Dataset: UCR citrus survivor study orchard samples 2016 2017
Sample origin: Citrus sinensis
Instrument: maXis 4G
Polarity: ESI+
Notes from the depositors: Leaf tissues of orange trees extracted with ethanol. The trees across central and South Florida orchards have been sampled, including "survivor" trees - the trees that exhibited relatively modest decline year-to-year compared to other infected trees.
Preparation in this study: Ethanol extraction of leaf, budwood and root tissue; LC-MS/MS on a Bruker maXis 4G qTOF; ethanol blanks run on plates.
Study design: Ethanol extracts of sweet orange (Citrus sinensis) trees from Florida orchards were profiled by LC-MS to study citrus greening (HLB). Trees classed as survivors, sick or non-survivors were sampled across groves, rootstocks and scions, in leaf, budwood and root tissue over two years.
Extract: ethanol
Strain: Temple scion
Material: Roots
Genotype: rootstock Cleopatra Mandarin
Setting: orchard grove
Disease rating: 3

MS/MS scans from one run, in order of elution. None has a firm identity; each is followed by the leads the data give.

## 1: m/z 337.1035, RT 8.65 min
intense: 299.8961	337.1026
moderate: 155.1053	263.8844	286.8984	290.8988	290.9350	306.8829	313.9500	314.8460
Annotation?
Best ion formula, uncertain: C18H18NaO5+. A better scan would help confirm this. Much of the strong signal is not assigned to this ion.

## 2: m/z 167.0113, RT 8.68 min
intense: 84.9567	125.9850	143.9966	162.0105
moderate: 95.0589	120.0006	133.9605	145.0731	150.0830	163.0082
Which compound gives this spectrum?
Likely calcium adduct ion: CaC5H7N2O2+. A better scan would help confirm this.

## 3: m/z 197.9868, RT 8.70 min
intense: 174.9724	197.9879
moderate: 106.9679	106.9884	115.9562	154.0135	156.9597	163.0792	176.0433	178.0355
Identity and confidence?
Reads as inorganic or metal-containing ion. A better scan would help confirm this.

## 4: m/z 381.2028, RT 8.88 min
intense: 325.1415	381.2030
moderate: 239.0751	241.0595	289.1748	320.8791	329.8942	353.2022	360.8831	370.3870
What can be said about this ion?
Best ion formula, uncertain: C24H29O4+. A better scan would help confirm this.

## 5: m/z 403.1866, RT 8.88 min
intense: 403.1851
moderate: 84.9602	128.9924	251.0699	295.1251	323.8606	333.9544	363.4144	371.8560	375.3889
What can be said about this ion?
Best ion formula, uncertain: C24H28NaO4+. Another ion of the same compound would help confirm this. Much of the strong signal is not assigned to this ion.

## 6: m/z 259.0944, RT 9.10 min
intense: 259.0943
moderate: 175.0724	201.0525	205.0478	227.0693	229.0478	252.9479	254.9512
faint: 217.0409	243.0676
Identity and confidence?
Ion formula C15H15O4+; adduct and structure open. A better scan would help confirm this.

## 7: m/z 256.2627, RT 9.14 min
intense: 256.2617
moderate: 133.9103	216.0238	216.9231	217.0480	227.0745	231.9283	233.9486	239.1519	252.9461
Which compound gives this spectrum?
Best ion formula, uncertain: C16H34NO+. A better scan would help confirm this.

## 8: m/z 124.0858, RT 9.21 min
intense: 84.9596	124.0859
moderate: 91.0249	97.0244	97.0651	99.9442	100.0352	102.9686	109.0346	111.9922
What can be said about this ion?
Best ion formula, uncertain: C6H10N3+. A better scan would help confirm this.
